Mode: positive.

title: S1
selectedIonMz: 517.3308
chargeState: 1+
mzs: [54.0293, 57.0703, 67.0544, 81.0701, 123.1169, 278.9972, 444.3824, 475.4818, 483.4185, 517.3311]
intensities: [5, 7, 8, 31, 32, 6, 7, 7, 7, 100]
ann: [null, "C4H9+", "C5H7+", "C6H9+", "C9H15+", null, null, null, null, "C27H50O7P+ precursor"]
Interpretation: Tentatively the lipid PA O-24:3 (C27H49O7P, [M+H]+). This scan alone may not settle the call. (p = 0.59). Eluted at 484 s.

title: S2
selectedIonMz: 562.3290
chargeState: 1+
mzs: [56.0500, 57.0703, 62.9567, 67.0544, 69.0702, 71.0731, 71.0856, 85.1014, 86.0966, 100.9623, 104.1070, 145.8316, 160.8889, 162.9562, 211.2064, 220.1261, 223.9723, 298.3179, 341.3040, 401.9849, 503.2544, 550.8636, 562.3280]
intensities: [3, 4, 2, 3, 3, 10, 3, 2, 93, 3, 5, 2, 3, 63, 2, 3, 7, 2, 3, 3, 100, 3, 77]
ann: [null, "C4H9+", null, null, null, null, null, null, "C5H12N+", null, "C5H14NO+", null, null, "C2H5KO4P+", null, null, "C3H8KNO6P+", null, null, null, "C23H45KO7P+ (loss of C3H9N)", null, "C26H54KNO7P+ precursor"]
Interpretation: Probably LPC 18:0, C26H54NO7P, as [M+K]+. (p = 0.77). Eluted at 484 s.

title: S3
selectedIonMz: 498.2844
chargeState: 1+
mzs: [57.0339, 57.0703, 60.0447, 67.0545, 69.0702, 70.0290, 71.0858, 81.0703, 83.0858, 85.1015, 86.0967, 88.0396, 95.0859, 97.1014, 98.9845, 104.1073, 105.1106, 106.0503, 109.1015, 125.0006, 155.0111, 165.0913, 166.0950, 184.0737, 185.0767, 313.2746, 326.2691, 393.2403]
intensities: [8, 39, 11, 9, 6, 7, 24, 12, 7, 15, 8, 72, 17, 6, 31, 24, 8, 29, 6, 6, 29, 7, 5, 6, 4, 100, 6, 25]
ann: ["C3H5O+", "C4H9+", "C2H6NO+", "C5H7+", "C5H9+", "C3H4NO+", "C5H11+", "C6H9+", "C6H11+", "C6H13+", "C5H12N+", "C3H6NO2+", "C7H11+", "C7H13+", "H4O4P+", "C5H14NO+", null, "C3H8NO3+", "C8H13+", "C2H6O4P+", "C3H8O5P+", "C10H13O2+", null, "C5H15NO4P+", null, "C19H37O3+", "C19H36NO3+", "C19H38O6P+"]
Interpretation: Tentatively the lipid LPS 16:0 (C22H44NO9P, [M+H]+). (p = 0.61). Eluted at 486 s.

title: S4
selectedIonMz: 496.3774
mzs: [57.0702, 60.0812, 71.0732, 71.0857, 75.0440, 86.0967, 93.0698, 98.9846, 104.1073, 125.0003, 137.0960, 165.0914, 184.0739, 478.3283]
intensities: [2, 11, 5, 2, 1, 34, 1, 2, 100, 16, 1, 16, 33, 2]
ann: [null, "C3H10N+", null, null, null, "C5H12N+", null, null, "C5H14NO+", "C2H6O4P+", null, "C10H13O2+", "C5H15NO4P+", null]
Interpretation: Tentatively the lipid LPC O-17:0 (C25H54NO6P, [M+H]+). (p = 0.67). Eluted at 486 s.

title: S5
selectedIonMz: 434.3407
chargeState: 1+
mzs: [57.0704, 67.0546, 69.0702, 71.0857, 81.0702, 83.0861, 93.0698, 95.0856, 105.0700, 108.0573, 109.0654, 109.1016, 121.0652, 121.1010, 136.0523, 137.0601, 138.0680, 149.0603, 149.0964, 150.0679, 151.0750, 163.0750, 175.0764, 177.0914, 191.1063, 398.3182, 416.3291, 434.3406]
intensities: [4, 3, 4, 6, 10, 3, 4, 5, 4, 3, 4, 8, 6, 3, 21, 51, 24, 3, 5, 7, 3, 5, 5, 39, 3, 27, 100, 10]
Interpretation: Losses from the precursor: H2O to 416.3291, 2 H2O to 398.3182. Ranked ion formulas (unconfirmed): C25H44N3O3+ (score 0.64, explains 100%). The first would be C25H43N3O3 as [M+H]+. Assuming C25H44N3O3+: fragments: 416.3291 C25H42N3O2+, 398.3182 C25H40N3O+, 177.0914 C11H13O2+, 175.0764 C11H11O2+, 163.0750 C10H11O2+, 149.0964 C10H13O+, 137.0601 C8H9O2+, 121.0652 C8H9O+, 109.1016 C8H13+, 95.0856 C7H11+, 81.0702 C6H9+, 71.0857 C5H11+, 69.0702 C5H9+, 57.0704 C4H9+. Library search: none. Eluted at 488 s.

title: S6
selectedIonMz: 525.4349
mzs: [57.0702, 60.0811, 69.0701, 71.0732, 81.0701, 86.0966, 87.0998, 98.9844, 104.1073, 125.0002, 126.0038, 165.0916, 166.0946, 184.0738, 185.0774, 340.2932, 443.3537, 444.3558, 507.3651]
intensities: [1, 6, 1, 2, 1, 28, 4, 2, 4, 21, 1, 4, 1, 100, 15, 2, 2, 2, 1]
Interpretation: Fragments with one fitting formula: 86.0966 C5H12N+, 60.0811 C3H10N+. No confident formula. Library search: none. Eluted at 488 s.

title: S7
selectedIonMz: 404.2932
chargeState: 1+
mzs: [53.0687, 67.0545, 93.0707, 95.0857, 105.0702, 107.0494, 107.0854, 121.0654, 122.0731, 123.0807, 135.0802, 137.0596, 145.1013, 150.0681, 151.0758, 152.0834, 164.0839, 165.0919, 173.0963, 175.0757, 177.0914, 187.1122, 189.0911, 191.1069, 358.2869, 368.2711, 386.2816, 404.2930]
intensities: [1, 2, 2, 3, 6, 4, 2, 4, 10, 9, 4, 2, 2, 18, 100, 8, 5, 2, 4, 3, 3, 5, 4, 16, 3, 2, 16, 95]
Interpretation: Losses from the precursor: H2O to 386.2816. Ranked ion formulas (unconfirmed): C23H38N3O3+ (score 0.75, explains 100%). The first would be C23H37N3O3 as [M+H]+. Assuming C23H38N3O3+: fragment formulas: 386.2816 C23H36N3O2+, 191.1069 C12H15O2+, 189.0911 C12H13O2+, 187.1122 C13H15O+, 151.0758 C9H11O2+, 123.0807 C8H11O+, 107.0494 C7H7O+, 105.0702 C8H9+. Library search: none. Eluted at 489 s.

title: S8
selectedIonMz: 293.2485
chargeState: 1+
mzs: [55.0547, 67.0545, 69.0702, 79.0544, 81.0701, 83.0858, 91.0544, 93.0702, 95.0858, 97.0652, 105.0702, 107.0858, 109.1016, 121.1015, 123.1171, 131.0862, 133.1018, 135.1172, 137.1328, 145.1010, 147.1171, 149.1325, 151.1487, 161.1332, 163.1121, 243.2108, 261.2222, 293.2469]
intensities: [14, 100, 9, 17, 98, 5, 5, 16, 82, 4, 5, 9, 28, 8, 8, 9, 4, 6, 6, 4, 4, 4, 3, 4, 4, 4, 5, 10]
ann: ["C4H7+", "C5H7+", "C5H9+", "C6H7+", "C6H9+", "C6H11+", "C7H7+", "C7H9+", "C7H11+", null, "C8H9+", "C8H11+", "C8H13+", "C9H13+", "C9H15+", "C10H11+", null, "C10H15+", "C10H17+", null, null, null, null, "C12H17+", null, "C18H27+ (loss of CH6O2)", "C18H29O+ (loss of CH4O)", "C19H33O2+ precursor"]
Interpretation: Tentatively the lipid FA 18:3 methyl ester (C19H32O2, [M+H]+). (p = 0.84). Eluted at 489 s.

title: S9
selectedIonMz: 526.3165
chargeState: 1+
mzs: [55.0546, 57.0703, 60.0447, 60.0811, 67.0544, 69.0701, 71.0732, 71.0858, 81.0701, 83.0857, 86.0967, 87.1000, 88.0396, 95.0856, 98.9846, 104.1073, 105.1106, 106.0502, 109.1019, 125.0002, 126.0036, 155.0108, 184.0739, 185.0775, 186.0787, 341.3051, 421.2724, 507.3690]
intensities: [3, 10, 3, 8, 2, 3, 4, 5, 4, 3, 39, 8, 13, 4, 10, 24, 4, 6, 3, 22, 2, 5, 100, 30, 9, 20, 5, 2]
ann: [null, "C4H9+", null, "C3H10N+", null, null, null, "C5H11+", "C6H9+", null, "C5H12N+", null, "C3H6NO2+", "C7H11+", "H4O4P+", "C5H14NO+", null, "C3H8NO3+", null, "C2H6O4P+", null, "C3H8O5P+", "C5H15NO4P+", null, null, "C21H41O3+", "C21H42O6P+", null]
Interpretation: Tentatively the lipid LPS 18:0 (C24H48NO9P, [M+H]+). (p = 0.55). Eluted at 490 s.

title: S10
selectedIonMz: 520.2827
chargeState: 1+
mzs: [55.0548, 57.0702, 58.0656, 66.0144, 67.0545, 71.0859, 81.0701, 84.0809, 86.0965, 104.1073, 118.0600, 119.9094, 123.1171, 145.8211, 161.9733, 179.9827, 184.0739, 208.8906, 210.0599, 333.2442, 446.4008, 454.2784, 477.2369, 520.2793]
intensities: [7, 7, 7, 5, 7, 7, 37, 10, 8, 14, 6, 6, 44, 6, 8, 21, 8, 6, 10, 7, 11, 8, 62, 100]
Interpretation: Fragments with one fitting formula: 123.1171 C9H15+, 104.1073 C5H14NO+, 86.0965 C5H12N+, 84.0809 C5H10N+, 81.0701 C6H9+, 71.0859 C5H11+, 67.0545 C5H7+, 58.0656 C3H8N+, 57.0702 C4H9+, 55.0548 C4H7+. Possible markers: 104.1073 (choline), 84.0809 (lysine or pipecolate immonium). No confident formula. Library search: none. Eluted at 490 s.

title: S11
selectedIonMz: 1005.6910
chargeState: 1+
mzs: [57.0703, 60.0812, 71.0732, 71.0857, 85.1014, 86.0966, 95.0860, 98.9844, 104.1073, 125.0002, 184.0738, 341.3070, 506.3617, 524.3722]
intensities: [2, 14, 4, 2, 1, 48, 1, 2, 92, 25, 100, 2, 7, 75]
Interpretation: Fragments with one fitting formula: 104.1073 C5H14NO+, 86.0966 C5H12N+, 60.0812 C3H10N+. Possible markers: 104.1073 (choline). No confident formula. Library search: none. Eluted at 492 s.

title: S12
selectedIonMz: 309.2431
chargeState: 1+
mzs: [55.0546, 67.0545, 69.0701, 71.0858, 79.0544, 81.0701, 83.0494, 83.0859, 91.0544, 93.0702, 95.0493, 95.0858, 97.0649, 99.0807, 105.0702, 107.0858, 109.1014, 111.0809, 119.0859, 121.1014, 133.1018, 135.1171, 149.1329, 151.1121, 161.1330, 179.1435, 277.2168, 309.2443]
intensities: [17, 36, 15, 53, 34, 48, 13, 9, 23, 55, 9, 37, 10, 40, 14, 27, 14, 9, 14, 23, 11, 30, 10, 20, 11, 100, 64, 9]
ann: ["C4H7+", "C5H7+", "C5H9+", "C5H11+", "C6H7+", "C6H9+", "C5H7O+", "C6H11+", "C7H7+", "C7H9+", "C6H7O+", "C7H11+", "C6H9O+", "C6H11O+", "C8H9+", "C8H11+", "C8H13+", "C7H11O+", "C9H11+", "C9H13+", "C10H13+", "C10H15+", "C11H17+", "C10H15O+", "C12H17+", "C12H19O+", "C18H29O2+ (loss of CH4O)", "C19H33O3+ precursor"]
Interpretation: Tentatively the lipid FA 18:3;O methyl ester (C19H32O3, [M+H]+). (p = 0.65). Eluted at 492 s.

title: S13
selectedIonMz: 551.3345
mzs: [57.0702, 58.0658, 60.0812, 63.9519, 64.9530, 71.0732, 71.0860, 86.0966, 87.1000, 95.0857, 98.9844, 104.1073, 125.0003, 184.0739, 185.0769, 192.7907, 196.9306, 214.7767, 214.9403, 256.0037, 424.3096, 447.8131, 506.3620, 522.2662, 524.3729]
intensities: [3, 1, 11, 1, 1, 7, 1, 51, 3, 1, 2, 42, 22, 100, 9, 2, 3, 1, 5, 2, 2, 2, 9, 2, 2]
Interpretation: Fragments with one fitting formula: 104.1073 C5H14NO+, 86.0966 C5H12N+, 60.0812 C3H10N+. Possible markers: 104.1073 (choline). No confident formula. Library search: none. Eluted at 494 s.

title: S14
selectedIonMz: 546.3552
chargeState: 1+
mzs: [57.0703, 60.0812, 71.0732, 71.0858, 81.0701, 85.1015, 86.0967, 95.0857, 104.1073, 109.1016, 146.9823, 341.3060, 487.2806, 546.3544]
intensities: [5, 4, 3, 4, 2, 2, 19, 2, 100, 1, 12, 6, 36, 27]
ann: ["C4H9+", null, null, null, null, null, "C5H12N+", null, "C5H14NO+", null, "C2H5NaO4P+", "C21H41O3+", "C23H45NaO7P+ (loss of C3H9N)", "C26H54NNaO7P+ precursor"]
Interpretation: Ion C26H54NNaO7P+, likely [M+Na]+ of C26H54NO7P; structure open. Class: Glycerophospholipids. (p = 0.99). Eluted at 495 s.

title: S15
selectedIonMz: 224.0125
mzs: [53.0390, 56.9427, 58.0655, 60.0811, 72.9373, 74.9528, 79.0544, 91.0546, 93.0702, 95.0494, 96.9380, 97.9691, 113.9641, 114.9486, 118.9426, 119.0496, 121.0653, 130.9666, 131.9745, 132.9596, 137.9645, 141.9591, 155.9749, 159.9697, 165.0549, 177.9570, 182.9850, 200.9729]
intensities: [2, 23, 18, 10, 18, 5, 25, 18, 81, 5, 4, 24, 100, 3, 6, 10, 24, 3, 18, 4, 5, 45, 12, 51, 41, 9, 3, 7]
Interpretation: Likely inorganic or metal-containing ion. (p = 0.80). Eluted at 499 s.

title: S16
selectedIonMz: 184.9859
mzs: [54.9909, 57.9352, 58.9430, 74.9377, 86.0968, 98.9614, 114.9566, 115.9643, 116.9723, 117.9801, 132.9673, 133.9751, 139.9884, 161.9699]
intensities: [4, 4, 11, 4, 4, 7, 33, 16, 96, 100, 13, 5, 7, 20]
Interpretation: Likely inorganic or metal-containing ion. (p = 0.80). Eluted at 500 s.

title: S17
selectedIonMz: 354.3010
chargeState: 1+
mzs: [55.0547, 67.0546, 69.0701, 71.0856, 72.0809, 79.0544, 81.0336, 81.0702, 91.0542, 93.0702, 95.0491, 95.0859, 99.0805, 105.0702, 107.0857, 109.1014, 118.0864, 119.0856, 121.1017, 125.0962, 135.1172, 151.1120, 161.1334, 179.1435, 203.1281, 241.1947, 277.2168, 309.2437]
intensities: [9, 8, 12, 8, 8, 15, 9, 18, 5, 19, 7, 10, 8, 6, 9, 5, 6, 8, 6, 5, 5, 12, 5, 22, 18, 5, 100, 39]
ann: ["C4H7+", "C5H7+", "C5H9+", "C5H11+", null, "C6H7+", "C5H5O+", "C6H9+", "C7H7+", "C7H9+", "C6H7O+", "C7H11+", "C6H11O+", "C8H9+", "C8H11+", "C8H13+", null, "C9H11+", "C9H13+", "C8H13O+", "C10H15+", "C10H15O+", "C12H17+", "C12H19O+", null, "C18H25+", "C18H29O2+ (loss of C3H11NO)", "C19H33O3+ (loss of C2H7N)"]
Interpretation: Ion C21H40NO3+, likely [M+NH4]+ of C21H36O3; structure open. (p = 0.73). Eluted at 500 s.
Structure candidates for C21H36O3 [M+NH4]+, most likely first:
  0.07 CCCCCc1ccc(CCCCCCCCCCCC(=O)O)o1 (in silico)
  0.07 propan-2-yl 9-(5-pentylfuran-2-yl)nonanoate, CCCCCc1ccc(CCCCCCCCC(=O)OC(C)C)o1
  0.86 not listed

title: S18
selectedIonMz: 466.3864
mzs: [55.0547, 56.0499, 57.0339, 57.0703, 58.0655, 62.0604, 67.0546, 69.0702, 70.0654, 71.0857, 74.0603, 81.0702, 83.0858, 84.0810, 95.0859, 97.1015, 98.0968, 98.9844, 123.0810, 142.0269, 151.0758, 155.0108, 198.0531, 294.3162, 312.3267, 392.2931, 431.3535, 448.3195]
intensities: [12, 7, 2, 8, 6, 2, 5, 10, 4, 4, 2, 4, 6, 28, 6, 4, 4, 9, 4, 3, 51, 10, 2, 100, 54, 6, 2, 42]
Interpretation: Fragments with one fitting formula: 95.0859 C7H11+, 84.0810 C5H10N+, 83.0858 C6H11+, 69.0702 C5H9+, 67.0546 C5H7+, 58.0655 C3H8N+, 57.0703 C4H9+, 56.0499 C3H6N+, 55.0547 C4H7+. Possible markers: 84.0810 (lysine or pipecolate immonium). No confident formula. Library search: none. Eluted at 501 s.

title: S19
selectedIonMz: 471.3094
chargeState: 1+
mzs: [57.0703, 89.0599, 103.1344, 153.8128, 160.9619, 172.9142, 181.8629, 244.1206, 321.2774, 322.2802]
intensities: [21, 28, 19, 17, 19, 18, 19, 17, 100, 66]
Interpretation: Ion formula probably C24H48KO6+. Another ion of the same compound would help confirm this. Eluted at 503 s.

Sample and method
Organism or sample type: Mus musculus
Acquired on: Q Exactive
Dataset: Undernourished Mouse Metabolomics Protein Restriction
